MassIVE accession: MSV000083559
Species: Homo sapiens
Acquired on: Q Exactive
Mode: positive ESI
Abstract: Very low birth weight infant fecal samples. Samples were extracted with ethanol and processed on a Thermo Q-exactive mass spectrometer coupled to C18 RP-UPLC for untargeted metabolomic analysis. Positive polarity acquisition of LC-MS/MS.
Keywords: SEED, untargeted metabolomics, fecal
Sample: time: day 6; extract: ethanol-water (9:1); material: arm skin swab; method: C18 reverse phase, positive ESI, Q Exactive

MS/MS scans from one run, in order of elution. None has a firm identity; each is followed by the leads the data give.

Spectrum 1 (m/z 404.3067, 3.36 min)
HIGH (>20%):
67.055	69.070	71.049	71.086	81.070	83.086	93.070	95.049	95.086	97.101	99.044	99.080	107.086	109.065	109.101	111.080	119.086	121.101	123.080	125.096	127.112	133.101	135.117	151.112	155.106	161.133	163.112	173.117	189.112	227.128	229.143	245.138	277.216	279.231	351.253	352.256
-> Small ions: 161.133 C12H17+, 135.117 C10H15+, 133.101 C10H13+, 119.086 C9H11+, 109.101 C8H13+, 107.086 C8H11+, 97.101 C7H13+, 95.086 C7H11+, 93.070 C7H9+, 83.086 C6H11+, 81.070 C6H9+, 71.086 C5H11+, 69.070 C5H9+, 67.055 C5H7+.

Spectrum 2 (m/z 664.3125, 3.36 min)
HIGH (>20%):
95.049 [C6H7O+]	141.070 [C11H9+]	143.086 [C11H11+]	169.101 [C13H13+]	185.133 [C14H17+]	209.133 [C16H17+]	227.144 [C16H19O+]	287.164 [C18H23O3+]
MID (5-20%):
67.055 [C5H7+]	79.054 [C6H7+]	81.070 [C6H9+]	83.049 [C5H7O+]	91.054 [C7H7+]	93.070 [C7H9+]	105.070 [C8H9+]	107.086 [C8H11+]	117.070 [C9H9+]	119.086 [C9H11+]	121.065 [C8H9O+]	125.096	129.070 [C10H9+]	131.086 [C10H11+]	135.080 [C9H11O+]	145.101 [C11H13+]	147.080 [C10H11O+]	157.101 [C12H13+]	167.086 [C13H11+]	170.105	173.096 [C12H13O+]	181.101 [C14H13+]	183.117 [C14H15+]	189.112 [C9H17O4+]	228.148	245.157	288.167	347.185 [C20H27O5+]
-> C30H50NO15+; most likely C30H46O15 as [M+NH4]+. No structure assigned. This scan alone may not settle the call. Estimated probability 0.76.

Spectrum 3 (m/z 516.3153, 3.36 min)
HIGH (>20%):
59.050 [C3H7O+]	71.049 [C4H7O+]	81.070 [C6H9+]	83.049 [C5H7O+]	85.065 [C5H9O+]	93.070 [C7H9+]	95.049 [C6H7O+]	95.085 [C7H11+]	97.065 [C6H9O+]	97.101 [C7H13+]	99.044 [C5H7O2+]	107.086 [C8H11+]	109.065 [C7H9O+]	109.101 [C8H13+]	111.081 [C7H11O+]	119.086 [C9H11+]	121.101	123.081	125.060 [C7H9O2+]	125.096	127.112 [C8H15O+]	133.101 [C10H13+]	135.080 [C9H11O+]	137.096 [C9H13O+]	143.107 [C8H15O2+]	149.096 [C10H13O+]	151.112 [C10H15O+]	153.091 [C9H13O2+]	155.107 [C9H15O2+]	163.112 [C11H15O+]	165.091 [C10H13O2+]	167.107 [C10H15O2+]	183.102 [C10H15O3+]	193.122 [C12H17O2+]	227.128 [C12H19O4+]	293.174 [C17H25O4+]
-> Best ion formula, uncertain: C26H46NO9+. Estimated probability 0.51.
Chance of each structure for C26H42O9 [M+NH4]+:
  0.43 Pseudomonic acid D, CC(=CC(=O)OCCCCC=CCCC(=O)O)CC1OCC(CC2OC2C(C)C(C)O)C(O)C1O
  0.57 not listed

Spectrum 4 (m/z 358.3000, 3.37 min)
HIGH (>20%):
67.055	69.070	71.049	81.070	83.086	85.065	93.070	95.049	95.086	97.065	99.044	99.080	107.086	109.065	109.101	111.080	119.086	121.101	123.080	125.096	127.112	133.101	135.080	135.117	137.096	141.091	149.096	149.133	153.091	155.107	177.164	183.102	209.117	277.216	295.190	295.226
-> Small ions: 149.133 C11H17+, 135.117 C10H15+, 133.101 C10H13+, 119.086 C9H11+, 109.101 C8H13+, 107.086 C8H11+, 95.086 C7H11+, 93.070 C7H9+, 83.086 C6H11+, 81.070 C6H9+, 69.070 C5H9+, 67.055 C5H7+.

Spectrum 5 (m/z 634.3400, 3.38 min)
HIGH (>20%):
97.101 [C7H13+]	125.096	139.075 [C8H11O2+]	167.070 [C9H11O3+]	189.112 [C9H17O4+]	227.128 [C12H19O4+]	411.200 [C21H31O8+]	415.233 [C21H35O8+]
MID (5-20%):
55.055 [C4H7+]	59.050 [C3H7O+]	67.055 [C5H7+]	79.055 [C6H7+]	81.070 [C6H9+]	83.086 [C6H11+]	93.070 [C7H9+]	95.086 [C7H11+]	107.086 [C8H11+]	109.101 [C8H13+]	111.080 [C7H11O+]	121.065 [C8H9O+]	121.101	123.081	125.060 [C7H9O2+]	133.101 [C10H13+]	143.107 [C8H15O2+]	149.096 [C10H13O+]	153.091 [C9H13O2+]	163.112 [C11H15O+]	167.107 [C10H15O2+]	171.102 [C9H15O3+]	228.131	245.138 [C12H21O5+]	251.126 [C14H19O4+]	397.221 [C21H33O7+]	429.209 [C21H33O9+]	447.349 [C28H47O4+]
-> Best ion formula, uncertain: C30H52NO13+. Estimated probability 0.69.

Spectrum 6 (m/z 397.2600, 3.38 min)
HIGH (>20%):
183.138 [C11H19O2+]	209.117 [C12H17O3+]
MID (5-20%):
69.034 [C4H5O+]	71.049 [C4H7O+]	81.070 [C6H9+]	85.065 [C5H9O+]	93.070 [C7H9+]	95.049 [C6H7O+]	95.086 [C7H11+]	97.065 [C6H9O+]	99.044 [C5H7O2+]	99.080 [C6H11O+]	107.086 [C8H11+]	109.065 [C7H9O+]	109.101 [C8H13+]	111.080 [C7H11O+]	119.085 [C9H11+]	121.101	123.080	125.060 [C7H9O2+]	125.096	127.112 [C8H15O+]	133.101 [C10H13+]	135.117 [C10H15+]	145.101 [C11H13+]	147.117 [C11H15+]	149.096 [C10H13O+]	155.107 [C9H15O2+]	163.112 [C11H15O+]	165.127 [C11H17O+]	191.106 [C12H15O2+]	197.117 [C11H17O3+]	210.121	361.237 [C22H33O4+]	363.217 [C21H31O5+]	379.248 [C22H35O5+]
-> C22H37O6+; most likely C22H36O6 as [M+H]+. No structure assigned. Estimated probability 0.76.

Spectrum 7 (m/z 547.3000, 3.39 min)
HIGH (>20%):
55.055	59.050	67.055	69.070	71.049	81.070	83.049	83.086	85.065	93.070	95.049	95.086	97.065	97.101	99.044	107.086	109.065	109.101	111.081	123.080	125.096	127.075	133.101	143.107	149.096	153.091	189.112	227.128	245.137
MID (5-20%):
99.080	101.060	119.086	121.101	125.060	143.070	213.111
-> Small ions: 133.101 C10H13+, 119.086 C9H11+, 109.101 C8H13+, 107.086 C8H11+, 97.101 C7H13+, 95.086 C7H11+, 93.070 C7H9+, 83.086 C6H11+, 81.070 C6H9+, 69.070 C5H9+, 67.055 C5H7+, 59.050 C3H7O+, 55.055 C4H7+.

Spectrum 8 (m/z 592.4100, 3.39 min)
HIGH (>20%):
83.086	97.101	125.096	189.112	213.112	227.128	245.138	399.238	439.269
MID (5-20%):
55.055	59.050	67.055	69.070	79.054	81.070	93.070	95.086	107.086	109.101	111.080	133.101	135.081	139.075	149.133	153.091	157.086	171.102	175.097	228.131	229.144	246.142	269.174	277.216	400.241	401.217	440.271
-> Small ions: 149.133 C11H17+, 133.101 C10H13+, 109.101 C8H13+, 107.086 C8H11+, 97.101 C7H13+, 95.086 C7H11+, 93.070 C7H9+, 83.086 C6H11+, 81.070 C6H9+, 79.054 C6H7+, 69.070 C5H9+, 67.055 C5H7+, 59.050 C3H7O+, 55.055 C4H7+.

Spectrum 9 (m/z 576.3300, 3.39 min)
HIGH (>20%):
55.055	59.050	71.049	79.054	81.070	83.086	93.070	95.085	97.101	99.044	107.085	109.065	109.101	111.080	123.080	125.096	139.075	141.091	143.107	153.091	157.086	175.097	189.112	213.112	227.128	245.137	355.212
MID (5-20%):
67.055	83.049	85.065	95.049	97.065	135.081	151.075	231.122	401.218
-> Ranked ion formulas (unconfirmed): C28H51NO9P+, score 0.15. Small ions: 109.101 C8H13+, 107.085 C8H11+, 97.101 C7H13+, 95.085 C7H11+, 93.070 C7H9+, 83.086 C6H11+, 81.070 C6H9+, 79.054 C6H7+, 67.055 C5H7+, 59.050 C3H7O+, 55.055 C4H7+.

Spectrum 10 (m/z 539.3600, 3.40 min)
HIGH (>20%):
55.055 [C4H7+]	59.050 [C3H7O+]	67.055 [C5H7+]	69.070 [C5H9+]	79.054 [C6H7+]	81.070 [C6H9+]	83.086 [C6H11+]	93.070 [C7H9+]	95.049 [C6H7O+]	95.086 [C7H11+]	97.101 [C7H13+]	99.044 [C5H7O2+]	99.080 [C6H11O+]	105.070 [C8H9+]	107.086 [C8H11+]	109.065 [C7H9O+]	109.101 [C8H13+]	119.086 [C9H11+]	121.101	123.080	125.096	127.075 [C7H11O2+]	127.112 [C8H15O+]	133.101 [C10H13+]	137.096 [C9H13O+]	143.107 [C8H15O2+]	147.117 [C11H15+]	149.096 [C10H13O+]	151.112 [C10H15O+]	153.091 [C9H13O2+]	155.107 [C9H15O2+]	163.112 [C11H15O+]	189.112 [C9H17O4+]	227.128 [C12H19O4+]	245.137 [C12H21O5+]	277.216 [C18H29O2+]
-> Best ion formula, uncertain: C30H51O8+. Estimated probability 0.88.

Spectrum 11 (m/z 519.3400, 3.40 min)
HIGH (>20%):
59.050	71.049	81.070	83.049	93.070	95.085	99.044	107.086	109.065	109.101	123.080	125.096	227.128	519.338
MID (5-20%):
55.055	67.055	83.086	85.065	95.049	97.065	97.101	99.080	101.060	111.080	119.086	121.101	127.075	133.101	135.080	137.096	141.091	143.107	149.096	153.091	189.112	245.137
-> Small ions: 133.101 C10H13+, 119.086 C9H11+, 109.101 C8H13+, 107.086 C8H11+, 97.101 C7H13+, 95.085 C7H11+, 93.070 C7H9+, 83.086 C6H11+, 81.070 C6H9+, 67.055 C5H7+, 59.050 C3H7O+, 55.055 C4H7+.

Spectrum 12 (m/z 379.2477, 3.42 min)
HIGH (>20%):
59.050 [C3H7O+]	69.070 [C5H9+]	71.049 [C4H7O+]	71.086 [C5H11+]	81.070 [C6H9+]	85.065 [C5H9O+]	93.070 [C7H9+]	95.086 [C7H11+]	97.101 [C7H13+]	99.044 [C5H7O2+]	99.080 [C6H11O+]	105.070 [C8H9+]	107.086 [C8H11+]	109.065 [C7H9O+]	109.101 [C8H13+]	111.080 [C7H11O+]	119.086 [C9H11+]	121.101	123.080	125.060 [C7H9O2+]	125.096	127.075 [C7H11O2+]	127.112 [C8H15O+]	133.101 [C10H13+]	135.080 [C9H11O+]	135.117 [C10H15+]	145.101 [C11H13+]	147.117 [C11H15+]	149.096 [C10H13O+]	153.091 [C9H13O2+]	155.107 [C9H15O2+]	163.112 [C11H15O+]	173.117 [C9H17O3+]	183.138 [C11H19O2+]	209.117 [C12H17O3+]	379.247 [C22H35O5+ (precursor)]
-> C22H35O5+; most likely C22H34O5 as [M+H]+. No structure assigned. Estimated probability 0.82.

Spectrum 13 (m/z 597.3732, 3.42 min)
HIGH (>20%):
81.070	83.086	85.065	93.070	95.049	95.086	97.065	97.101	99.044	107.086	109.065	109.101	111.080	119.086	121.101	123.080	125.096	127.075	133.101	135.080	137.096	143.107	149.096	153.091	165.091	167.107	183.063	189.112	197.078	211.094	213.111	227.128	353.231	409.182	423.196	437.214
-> Small ions: 133.101 C10H13+, 119.086 C9H11+, 109.101 C8H13+, 107.086 C8H11+, 97.101 C7H13+, 95.086 C7H11+, 93.070 C7H9+, 83.086 C6H11+, 81.070 C6H9+.

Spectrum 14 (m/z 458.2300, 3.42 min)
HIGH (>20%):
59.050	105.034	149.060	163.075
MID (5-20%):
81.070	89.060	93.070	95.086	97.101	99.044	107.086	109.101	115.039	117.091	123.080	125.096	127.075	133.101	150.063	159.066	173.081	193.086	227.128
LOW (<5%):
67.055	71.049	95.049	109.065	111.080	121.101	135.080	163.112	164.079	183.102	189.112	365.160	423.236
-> Small ions: 133.101 C10H13+, 115.039 C5H7O3+, 109.101 C8H13+, 107.086 C8H11+, 97.101 C7H13+, 95.086 C7H11+, 93.070 C7H9+, 89.060 C4H9O2+, 81.070 C6H9+, 59.050 C3H7O+.

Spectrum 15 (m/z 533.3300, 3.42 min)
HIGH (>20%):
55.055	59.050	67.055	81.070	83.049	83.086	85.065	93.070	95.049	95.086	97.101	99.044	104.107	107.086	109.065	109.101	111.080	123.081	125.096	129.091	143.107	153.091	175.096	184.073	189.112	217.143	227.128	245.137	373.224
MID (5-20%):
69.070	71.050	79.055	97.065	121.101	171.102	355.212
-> Small ions: 109.101 C8H13+, 107.086 C8H11+, 104.107 C5H14NO+, 97.101 C7H13+, 95.086 C7H11+, 93.070 C7H9+, 83.086 C6H11+, 81.070 C6H9+, 79.055 C6H7+, 69.070 C5H9+, 67.055 C5H7+, 59.050 C3H7O+, 55.055 C4H7+. Possible markers: 104.107 (choline).
